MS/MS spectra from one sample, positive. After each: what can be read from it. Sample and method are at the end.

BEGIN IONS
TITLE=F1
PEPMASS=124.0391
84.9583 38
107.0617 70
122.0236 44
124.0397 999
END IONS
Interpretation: The ion is C6H6NO2+. A better scan would help confirm this. RT 597 s.

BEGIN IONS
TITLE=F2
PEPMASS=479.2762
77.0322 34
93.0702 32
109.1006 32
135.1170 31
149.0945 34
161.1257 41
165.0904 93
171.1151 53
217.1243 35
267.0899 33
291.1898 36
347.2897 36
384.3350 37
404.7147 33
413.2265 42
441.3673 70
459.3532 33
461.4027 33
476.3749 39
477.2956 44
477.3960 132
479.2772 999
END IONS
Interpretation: Fragments with one fitting formula: 135.1170 C10H15+, 109.1006 C8H13+, 93.0702 C7H9+. Formula: undetermined. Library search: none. RT 598 s.

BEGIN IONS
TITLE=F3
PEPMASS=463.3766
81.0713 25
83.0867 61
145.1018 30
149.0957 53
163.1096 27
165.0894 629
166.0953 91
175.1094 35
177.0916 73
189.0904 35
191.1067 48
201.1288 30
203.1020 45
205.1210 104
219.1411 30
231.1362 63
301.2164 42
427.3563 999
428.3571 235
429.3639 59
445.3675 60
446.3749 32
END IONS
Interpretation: Tentatively Cc1c(C)c2c(c(C)c1O)CCC(C)(CCCC(C)CCCC(C)(O)CCCC(C)(C)O)O2 or a related isomer (C29H50O4, [M+H]+). RT 600 s.
Fragment ions: 445.3675 C29H49O3+ (H2O lost); 427.3563 C29H47O2+ (2 H2O lost); 231.1362 C15H19O2+; 205.1210 C13H17O2+; 191.1067 C12H15O2+; 165.0894 C10H13O2+; 149.0957 C10H13O+
Candidates for C29H50O4 [M+H]+, with the chance of each: 37% Cc1c(C)c2c(c(C)c1O)CCC(C)(CCCC(C)CCCC(C)(O)CCCC(C)(C)O)O2; 10% CC1=C(C)C(=O)C(CCC(C)(O)CCCC(C)CCCC(C)CCCC(C)(C)O)=C(C)C1=O; 9% Cc1c(C)c2c(c(C)c1O)CCC(C)(CCCC(C)CC(O)CC(C)CCCC(C)(C)O)O2; 4% Cc1c(C)c2c(c(C)c1O)CC(O)C(C)(CCCC(C)CCCC(C)CCCC(C)CO)O2 (in silico); 40% something else

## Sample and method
Species: Mus musculus
Acquired on: maXis
Material: feces
Extract: ethanol-water (9:1)
Health: FVB, NASH driven HCC, no IgA
Treatment: high-fat diet
Strain: FVB
Time: 5 months
Antibiotics: none
Genotype: Iga knockout
Method: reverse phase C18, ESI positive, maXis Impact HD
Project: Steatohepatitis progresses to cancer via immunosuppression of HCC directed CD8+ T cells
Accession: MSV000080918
